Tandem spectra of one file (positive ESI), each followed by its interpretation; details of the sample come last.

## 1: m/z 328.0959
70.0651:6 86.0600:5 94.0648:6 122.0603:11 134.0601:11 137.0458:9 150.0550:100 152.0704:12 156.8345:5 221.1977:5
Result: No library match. Ranked ion formulas (unconfirmed): C13H18N3O5S+, score 0.49; C16H15ClN5O+, score 0.37; C21H14NO3+, score 0.14. Small ions: 152.0704 C8H10NO2+, 137.0458 C5H5N4O+, 122.0603 C7H8NO+, 94.0648 C6H8N+, 70.0651 C4H8N+. RT = 80 s

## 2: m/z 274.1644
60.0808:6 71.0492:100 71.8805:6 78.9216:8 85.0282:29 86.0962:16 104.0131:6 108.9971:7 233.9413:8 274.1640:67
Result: Tentatively the lipid CAR 6:1;O (C13H23NO5, [M+H]+). This scan alone may not settle the call. (p = 0.54). RT = 139 s

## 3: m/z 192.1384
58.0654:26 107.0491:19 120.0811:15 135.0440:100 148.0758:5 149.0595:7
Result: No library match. No formula scored well. Small ions: 120.0811 C8H10N+, 107.0491 C7H7O+, 58.0654 C3H8N+. RT = 164 s

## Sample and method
Organism: Mus musculus
Instrument: Q Exactive
Study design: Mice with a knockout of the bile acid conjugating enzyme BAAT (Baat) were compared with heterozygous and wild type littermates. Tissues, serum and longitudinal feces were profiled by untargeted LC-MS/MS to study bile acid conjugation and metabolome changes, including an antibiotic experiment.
Run details: extract: 70% methanol; material: ileum; genotype: wild type
Study: BAAT knockout mouse metabolome
